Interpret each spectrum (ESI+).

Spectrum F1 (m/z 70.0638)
[70.065,100] (C4H8N+ (precursor))
[43.054,1] (C3H7+ loss of HCN)
[68.049,1]
[41.039,1] (C3H5+ loss of CH3N)
-> Tentative composition C4H8N+. Retention 6.0 min. Collision energy 50.

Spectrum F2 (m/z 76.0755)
[58.065,100] (C3H8N+ loss of H2O)
[41.038,15] (C3H5+ loss of H2O + NH3)
[76.076,13] (C3H10NO+ (precursor))
[43.042,4]
-> [M+H]+ of C3H9NO, probably 1-Amino-2-propanol, CC(O)CN. Likely class: Organonitrogen compounds. Retention 5.9 min. Collision energy 50.
Candidates for C3H9NO [M+H]+, with the chance of each: 71% 1-Amino-2-propanol, CC(O)CN | 3% Alaninol, CC(N)CO | 26% something else

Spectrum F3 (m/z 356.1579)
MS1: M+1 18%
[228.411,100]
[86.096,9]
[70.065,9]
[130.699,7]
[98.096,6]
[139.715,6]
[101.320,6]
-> Ion formula C14H27KN3O5+; adduct and structure open. Another ion of the same compound would help confirm this. Much of the strong signal is not assigned to this ion. Retention 5.9 min. Collision energy 50.

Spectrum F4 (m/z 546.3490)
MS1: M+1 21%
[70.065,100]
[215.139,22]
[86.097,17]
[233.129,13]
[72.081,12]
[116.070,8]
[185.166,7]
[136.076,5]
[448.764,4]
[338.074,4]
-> Small ions: 136.076 C8H10NO+, 116.070 C5H10NO2+, 86.097 C5H12N+, 72.081 C4H10N+, 70.065 C4H8N+. Possible markers: 86.097 (leucine or isoleucine immonium), 70.065 (proline immonium). No confident formula. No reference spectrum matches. Retention 6.0 min. Collision energy 50.

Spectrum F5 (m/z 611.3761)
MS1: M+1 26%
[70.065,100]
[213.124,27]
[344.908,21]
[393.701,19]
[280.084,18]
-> Small ions: 70.065 C4H8N+. Possible markers: 70.065 (proline immonium). No confident formula. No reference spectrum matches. Retention 5.9 min. Collision energy 50.

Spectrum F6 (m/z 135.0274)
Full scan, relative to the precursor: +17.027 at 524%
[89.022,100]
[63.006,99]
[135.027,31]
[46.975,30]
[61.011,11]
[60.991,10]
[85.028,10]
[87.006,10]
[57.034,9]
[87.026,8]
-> Neutral losses: CH2O2 to 89.022. Small ions: 85.028 C4H5O2+, 57.034 C3H5O+. No confident formula. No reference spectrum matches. Retention 6.0 min. Collision energy 50.

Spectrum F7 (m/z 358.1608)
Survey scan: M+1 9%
[70.065,100] (C4H8N+)
[141.102,60] (C7H13N2O+)
[211.107,37] (C10H15N2O3+)
[86.096,35] (C5H12N+)
[85.039,33] (C3H5N2O+)
[84.044,28] (C4H6NO+)
[113.107,20] (C6H13N2+)
[102.055,20] (C4H8NO2+)
[71.068,17]
[188.110,14]
-> Likely formula C15H23N3O7 ([M+H]+, ion C15H24N3O7+). Likely class: Carboxylic acids and derivatives. Retention 6.0 min. Collision energy 50.

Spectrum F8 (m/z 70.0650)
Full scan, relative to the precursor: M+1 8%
[70.065,100] (C4H8N+ (precursor))
[43.054,1] (C3H7+ loss of HCN)
[68.049,1]
[41.039,1] (C3H5+ loss of CH3N)
-> Ion formula C4H8N+; adduct and structure open. Possibly formed in the source. Retention 6.0 min. Collision energy 50.

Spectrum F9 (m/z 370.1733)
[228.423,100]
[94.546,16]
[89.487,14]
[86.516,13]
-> Ion formula C15H29KN3O5+; adduct and structure open. Another ion of the same compound would help confirm this. Much of the strong signal is not assigned to this ion. Retention 5.9 min. Collision energy 50.

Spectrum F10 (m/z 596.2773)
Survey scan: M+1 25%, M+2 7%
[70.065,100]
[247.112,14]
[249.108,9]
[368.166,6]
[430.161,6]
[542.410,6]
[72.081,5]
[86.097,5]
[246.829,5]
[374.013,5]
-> Small ions: 86.097 C5H12N+, 72.081 C4H10N+, 70.065 C4H8N+. Possible markers: 70.065 (proline immonium). No confident formula. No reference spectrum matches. Retention 6.0 min. Collision energy 50.

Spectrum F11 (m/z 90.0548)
[44.049,100] (C2H6N+ loss of CH2O2)
[90.055,6] (C3H8NO2+ (precursor))
[62.722,3]
-> Ion formula C3H8NO2+; adduct and structure open. This scan alone may not settle the call. Retention 5.9 min. Collision energy 50.
Candidates for C3H7NO2 [M+H]+, with the chance of each: 9% Alanine, CC(N)C(=O)O | 3% Sarcosine, CNCC(=O)O | 88% something else

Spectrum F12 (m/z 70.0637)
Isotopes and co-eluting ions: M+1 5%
[70.065,100] (C4H8N+ (precursor))
[43.054,1] (C3H7+ loss of HCN)
[68.049,1]
[41.039,1] (C3H5+ loss of CH3N)
-> Tentative composition C4H8N+. Retention 5.9 min. Collision energy 50.

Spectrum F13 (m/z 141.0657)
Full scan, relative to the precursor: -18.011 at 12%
[123.055,100] (C6H7N2O+ loss of H2O)
[81.045,96] (C4H5N2+ loss of C2H4O2)
[95.060,40] (C5H7N2+ loss of CH2O2)
[141.066,17] (C6H9N2O2+ (precursor))
[51.074,2]
[61.068,2]
-> Tentatively imidazole propionate, O=C(O)CCc1c[nH]cn1 (C6H8N2O2, [M+H]+). Likely class: Azoles. Retention 5.9 min. Collision energy 50.
Candidates for C6H8N2O2 [M+H]+, with the chance of each: 53% imidazole propionate, O=C(O)CCc1c[nH]cn1 | 5% 2-(1,2-dihydropyrazin-2-yl)acetic acid, O=C(O)CC1C=NC=CN1 | 42% something else

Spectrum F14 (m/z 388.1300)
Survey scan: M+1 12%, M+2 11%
[186.092,100] (C12H12NO+)
[70.065,76] (C4H8N+)
[91.054,38] (C7H7+)
[158.096,27] (C11H12N+)
[308.184,22]
-> [M+K]+ of C14H27N3O5S; a weak lead is Thr-Val-Met, CSCCC(NC(=O)C(NC(=O)C(N)C(C)O)C(C)C)C(=O)O or something close to it. Likely class: Carboxylic acids and derivatives. Another ion of the same compound would help confirm this. Retention 6.0 min. Collision energy 50.

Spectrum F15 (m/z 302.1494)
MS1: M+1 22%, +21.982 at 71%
[70.065,100] (C4H8N+)
[84.081,8] (C5H10N+)
[188.070,7] (C11H10NO2+)
[126.091,4]
[146.061,2]
[129.102,2]
[205.097,2]
-> [M+H]+ of C16H19N3O3; probably prolyltryptophan, O=C(O)C(Cc1c[nH]c2ccccc12)NC(=O)C1CCCN1 or a near isomer. Likely class: Carboxylic acids and derivatives. Retention 5.9 min. Collision energy 50.
Candidates for C16H19N3O3 [M+H]+, with the chance of each: 77% prolyltryptophan, O=C(O)C(Cc1c[nH]c2ccccc12)NC(=O)C1CCCN1 | 23% something else

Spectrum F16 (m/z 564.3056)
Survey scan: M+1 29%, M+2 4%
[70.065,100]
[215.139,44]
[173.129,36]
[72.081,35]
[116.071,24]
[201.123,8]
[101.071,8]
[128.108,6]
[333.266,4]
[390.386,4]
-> Small ions: 173.129 C8H17N2O2+, 116.071 C5H10NO2+, 101.071 C4H9N2O+, 72.081 C4H10N+, 70.065 C4H8N+. Possible markers: 70.065 (proline immonium). Candidate ion formulas, none certain: C32H42N3O6+, score 0.13. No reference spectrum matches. Retention 6.0 min. Collision energy 50.

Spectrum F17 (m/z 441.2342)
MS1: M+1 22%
[70.065,100] (C4H8N+)
[228.430,31]
[228.381,17]
[228.483,9]
[350.469,9]
[56.076,9]
[58.842,8]
[74.512,7]
-> Likely formula C20H32N4O7 ([M+H]+, ion C20H33N4O7+). Likely class: Polypeptides. This scan alone may not settle the call. Retention 6.0 min. Collision energy 50.
Candidates for C20H32N4O7 [M+H]+, with the chance of each: 15% CC(C)C(NC(=O)C1CCCN1)C(=O)N1CCCC1C(=O)NC(CCC(=O)O)C(=O)O (in silico) | 3% CC(C)C(N)C(=O)N1CCCC1C(=O)N1CCCC1C(=O)NC(CCC(=O)O)C(=O)O (in silico) | 82% something else

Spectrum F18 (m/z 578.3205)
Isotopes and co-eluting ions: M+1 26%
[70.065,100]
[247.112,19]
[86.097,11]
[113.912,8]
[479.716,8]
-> Small ions: 86.097 C5H12N+, 70.065 C4H8N+. Possible markers: 70.065 (proline immonium). No confident formula. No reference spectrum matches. Retention 6.0 min. Collision energy 50.

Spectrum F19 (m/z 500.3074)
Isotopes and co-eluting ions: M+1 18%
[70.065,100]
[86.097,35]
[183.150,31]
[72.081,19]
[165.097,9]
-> Small ions: 86.097 C5H12N+, 72.081 C4H10N+, 70.065 C4H8N+. Possible markers: 86.097 (leucine or isoleucine immonium), 70.065 (proline immonium). No confident formula. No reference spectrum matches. Retention 6.0 min. Collision energy 50.

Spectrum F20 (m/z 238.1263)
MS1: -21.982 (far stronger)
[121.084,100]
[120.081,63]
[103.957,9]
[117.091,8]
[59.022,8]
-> Ion formula C12H17N2O3+; adduct and structure open. The selected precursor is its M+1 isotope peak. Retention 5.9 min. Collision energy 50.

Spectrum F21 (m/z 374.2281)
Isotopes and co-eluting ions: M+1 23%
[86.096,100] (C5H12N+)
[199.181,9] (C11H23N2O+)
[69.070,6] (C5H9+)
[148.060,4] (C5H10NO4+)
[261.144,4]
[84.044,3]
-> [M+H]+ of C17H31N3O6; a weak lead is Ile-Ile-Glu, CCC(C)C(N)C(=O)NC(C(=O)NC(CCC(=O)O)C(=O)O)C(C)CC or something close to it. Retention 5.9 min. Collision energy 50.
Candidates for C17H31N3O6 [M+H]+, with the chance of each: 16% Ile-Ile-Glu, CCC(C)C(N)C(=O)NC(C(=O)NC(CCC(=O)O)C(=O)O)C(C)CC | 10% Leu-Leu-Glu, CC(C)CC(N)C(=O)NC(CC(C)C)C(=O)NC(CCC(=O)O)C(=O)O | 7% Ile-Leu-Glu, CCC(C)C(N)C(=O)NC(CC(C)C)C(=O)NC(CCC(=O)O)C(=O)O | 5% Leu-Ile-Glu, CCC(C)C(NC(=O)C(N)CC(C)C)C(=O)NC(CCC(=O)O)C(=O)O | 62% something else

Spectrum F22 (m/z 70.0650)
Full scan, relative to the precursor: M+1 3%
[70.065,100] (C4H8N+ (precursor))
[43.054,1] (C3H7+ loss of HCN)
[68.049,1]
[41.038,1] (C3H5+ loss of CH3N)
-> Ion formula C4H8N+; adduct and structure open. Possibly formed in the source. Retention 5.9 min. Collision energy 50.

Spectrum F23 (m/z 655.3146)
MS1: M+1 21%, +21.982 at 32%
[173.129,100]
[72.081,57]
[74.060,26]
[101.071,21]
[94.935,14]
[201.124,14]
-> Small ions: 173.129 C8H17N2O2+, 74.060 C3H8NO+, 72.081 C4H10N+. Candidate ion formulas, none certain: C27H52N4O10PS+, score 0.18. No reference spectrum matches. Retention 6.0 min. Collision energy 50.

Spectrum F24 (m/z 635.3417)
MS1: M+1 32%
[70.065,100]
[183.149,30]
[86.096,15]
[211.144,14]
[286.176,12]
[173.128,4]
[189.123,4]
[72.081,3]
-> Small ions: 86.096 C5H12N+, 70.065 C4H8N+. Possible markers: 86.096 (leucine or isoleucine immonium), 70.065 (proline immonium). No confident formula. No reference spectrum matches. Retention 5.9 min. Collision energy 50.

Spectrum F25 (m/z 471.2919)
[70.065,100] (C4H8N+)
[86.096,36] (C5H12N+)
[183.149,28] (C10H19N2O+)
[211.144,14] (C11H19N2O2+)
[314.219,8] (C14H28N5O3+)
[358.197,8] (C16H28N3O6+)
[112.112,5] (C7H14N+)
[261.144,5] (C11H21N2O5+)
[69.070,4] (C5H9+)
[98.060,3]
-> Tentative composition C21H39N6O6+. The spectrum may be mixed. Retention 6.0 min. Collision energy 50.

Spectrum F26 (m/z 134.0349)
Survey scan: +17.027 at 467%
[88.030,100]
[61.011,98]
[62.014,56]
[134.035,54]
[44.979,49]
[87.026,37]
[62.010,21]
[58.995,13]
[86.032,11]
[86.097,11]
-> Neutral losses: CH2O2 to 88.030, CH4S to 86.032. No confident formula. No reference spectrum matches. Retention 6.0 min. Collision energy 50.

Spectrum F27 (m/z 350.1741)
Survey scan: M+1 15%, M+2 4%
[173.128,100] (C8H17N2O2+)
[72.081,80] (C4H10N+)
[74.060,40] (C3H8NO+)
[101.071,27] (C4H9N2O+)
[128.107,25] (C7H14NO+)
[56.049,20] (C3H6N+)
[84.044,10] (C4H6NO+)
[150.058,7] (C5H12NO2S+)
[129.102,7] (C6H13N2O+)
[110.096,7] (C7H12N+)
-> [M+H]+ of C14H27N3O5S; a weak lead is Thr-Val-Met, CSCCC(NC(=O)C(NC(=O)C(N)C(C)O)C(C)C)C(=O)O or something close to it. Likely class: Carboxylic acids and derivatives. Retention 6.0 min. Collision energy 50.
Candidates for C14H27N3O5S [M+H]+, with the chance of each: 68% Thr-Val-Met, CSCCC(NC(=O)C(NC(=O)C(N)C(C)O)C(C)C)C(=O)O | 5% Val-Thr-Met, CSCCC(NC(=O)C(NC(=O)C(N)C(C)C)C(C)O)C(=O)O | 27% something else

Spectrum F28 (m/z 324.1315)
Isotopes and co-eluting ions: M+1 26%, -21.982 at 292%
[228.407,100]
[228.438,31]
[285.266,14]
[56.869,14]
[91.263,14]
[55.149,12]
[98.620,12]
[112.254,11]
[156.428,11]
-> Ion formula C16H19N3NaO3+; adduct and structure open. Another ion of the same compound would help confirm this. Much of the strong signal is not assigned to this ion. Retention 6.0 min. Collision energy 50.

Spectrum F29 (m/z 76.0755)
[58.065,100] (C3H8N+ loss of H2O)
[41.038,14] (C3H5+ loss of H2O + NH3)
[76.076,11] (C3H10NO+ (precursor))
[43.042,5]
-> [M+H]+ of C3H9NO, probably 1-Amino-2-propanol, CC(O)CN. Likely class: Organonitrogen compounds. Retention 6.0 min. Collision energy 50.
Candidates for C3H9NO [M+H]+, with the chance of each: 71% 1-Amino-2-propanol, CC(O)CN | 3% Alaninol, CC(N)CO | 26% something else

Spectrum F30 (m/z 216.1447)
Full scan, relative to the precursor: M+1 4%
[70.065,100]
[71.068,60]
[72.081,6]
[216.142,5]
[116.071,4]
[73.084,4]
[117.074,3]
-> No confident formula. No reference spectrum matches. Retention 6.0 min. Collision energy 50.

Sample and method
Organism: Escherichia coli
MS platform: Thermo Orbitrap Exploris 240
Strain: clinical isolate
Treatment: untreated growth control
Time: 2 h
Material: culture supernatant
Run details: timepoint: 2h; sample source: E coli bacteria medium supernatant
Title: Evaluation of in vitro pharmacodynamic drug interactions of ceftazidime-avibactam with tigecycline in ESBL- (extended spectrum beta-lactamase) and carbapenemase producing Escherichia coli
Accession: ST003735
